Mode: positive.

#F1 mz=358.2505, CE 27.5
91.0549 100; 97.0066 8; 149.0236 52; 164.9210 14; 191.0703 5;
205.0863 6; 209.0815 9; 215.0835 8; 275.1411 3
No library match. Candidate ion formulas, none certain: C19H37NO3P+ 0.16. Fragments with one fitting formula: 149.0236 C8H5O3+, 91.0549 C7H7+. Often a marker: 149.0236 (phthalate), 91.0549 (benzyl or tropylium); isomers are possible. The spectrum may be mixed. Retention 96 s.

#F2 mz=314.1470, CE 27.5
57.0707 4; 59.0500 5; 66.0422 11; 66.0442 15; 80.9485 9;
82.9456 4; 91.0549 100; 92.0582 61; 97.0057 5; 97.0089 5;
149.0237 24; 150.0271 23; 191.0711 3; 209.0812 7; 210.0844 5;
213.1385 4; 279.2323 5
[M+H]+ of C19H20O4; probably Benzyl butyl phthalate, CCCCOC(=O)c1ccccc1C(=O)OCc1ccccc1 or a near isomer. Likely class: Benzene and substituted derivatives. What was isolated is the M+1 isotope of that ion. Confidence 0.77. The spectrum may be mixed. Retention 96 s.

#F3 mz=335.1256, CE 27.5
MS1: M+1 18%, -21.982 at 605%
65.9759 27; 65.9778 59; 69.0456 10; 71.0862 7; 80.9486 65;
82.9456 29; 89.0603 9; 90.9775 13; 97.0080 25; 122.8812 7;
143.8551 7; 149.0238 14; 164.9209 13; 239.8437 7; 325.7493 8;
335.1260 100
Ion formula probably C19H20NaO4+. Another ion of the same compound would help confirm this. Some main peaks are unassigned, so the spectrum may be mixed. Retention 96 s.

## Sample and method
Organism or sample type: Homo sapiens
Instrument: Thermo Q Exactive Orbitrap
Study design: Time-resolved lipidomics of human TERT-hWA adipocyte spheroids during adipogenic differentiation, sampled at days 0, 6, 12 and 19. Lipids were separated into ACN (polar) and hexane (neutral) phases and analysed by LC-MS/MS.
Sample: time: day 6; treatment: adipogenic differentiation cocktail; material: Adipocyte spheroids; strain: TERT-hWA; extract: hexane phase; method: hexane phase; reversed phase C18; positive mode
Project: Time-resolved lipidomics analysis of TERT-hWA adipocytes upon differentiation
